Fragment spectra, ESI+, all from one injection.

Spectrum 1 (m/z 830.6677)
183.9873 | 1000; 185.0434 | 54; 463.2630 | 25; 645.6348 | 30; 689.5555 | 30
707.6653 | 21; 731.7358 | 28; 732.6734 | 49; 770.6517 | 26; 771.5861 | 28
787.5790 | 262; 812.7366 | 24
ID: Ion formula probably C47H93NO8P+. RT 1441 s.

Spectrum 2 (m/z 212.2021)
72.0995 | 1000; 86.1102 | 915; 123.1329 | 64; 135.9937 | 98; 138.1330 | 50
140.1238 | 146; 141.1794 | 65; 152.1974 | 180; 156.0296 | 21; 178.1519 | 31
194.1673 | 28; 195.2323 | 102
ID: Ion formula probably C13H26NO+. Much of the strong signal is not assigned to this ion. RT 1443 s.

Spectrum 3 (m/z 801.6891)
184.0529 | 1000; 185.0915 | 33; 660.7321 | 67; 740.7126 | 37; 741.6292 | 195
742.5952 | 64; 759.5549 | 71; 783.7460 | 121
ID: Likely the lipid SM 41:1;O2 (C46H93N2O6P, [M+H]+). This scan alone may not settle the call. RT 1445 s.
Assigned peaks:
  741.6292 C43H86N2O5P+ (C3H8O lost)

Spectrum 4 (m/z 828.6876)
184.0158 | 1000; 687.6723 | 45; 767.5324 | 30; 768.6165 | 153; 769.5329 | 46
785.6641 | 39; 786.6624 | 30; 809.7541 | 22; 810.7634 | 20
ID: Ion formula probably C48H95NO7P+. This scan alone may not settle the call. RT 1448 s.

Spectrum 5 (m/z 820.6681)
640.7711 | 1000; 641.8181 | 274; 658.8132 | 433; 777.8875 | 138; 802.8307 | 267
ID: Ion formula probably C47H91NNaO8+. Another ion of the same compound would help confirm this. RT 1451 s.

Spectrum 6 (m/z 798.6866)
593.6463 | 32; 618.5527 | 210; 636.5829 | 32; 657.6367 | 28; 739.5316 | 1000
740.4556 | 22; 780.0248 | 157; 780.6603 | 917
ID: Ion formula probably C47H92NO8+. This scan alone may not settle the call. Much of the strong signal is not assigned to this ion. RT 1452 s.

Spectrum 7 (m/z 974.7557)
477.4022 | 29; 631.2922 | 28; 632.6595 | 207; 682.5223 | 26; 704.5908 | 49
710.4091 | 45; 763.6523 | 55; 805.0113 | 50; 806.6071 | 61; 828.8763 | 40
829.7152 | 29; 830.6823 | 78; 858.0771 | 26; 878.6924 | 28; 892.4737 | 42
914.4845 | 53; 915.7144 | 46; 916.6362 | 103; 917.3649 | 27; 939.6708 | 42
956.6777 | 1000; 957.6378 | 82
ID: Ion formula probably C54H104NO13+. This scan alone may not settle the call. Much of the strong signal is not assigned to this ion. RT 1452 s.

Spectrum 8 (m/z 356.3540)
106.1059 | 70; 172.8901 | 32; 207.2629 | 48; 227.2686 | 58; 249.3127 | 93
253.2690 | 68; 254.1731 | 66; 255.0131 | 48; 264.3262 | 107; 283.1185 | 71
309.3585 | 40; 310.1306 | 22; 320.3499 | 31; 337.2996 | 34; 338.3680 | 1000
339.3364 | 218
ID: Ion formula probably C22H46NO2+. Much of the strong signal is not assigned to this ion. RT 1458 s.

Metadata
Source: Homo sapiens
Instrument: LTQ Orbitrap Velos
Sample: material: cells; strain: HEK293T; time: 48 h; treatment: viral protein orf7b plasmid
Project: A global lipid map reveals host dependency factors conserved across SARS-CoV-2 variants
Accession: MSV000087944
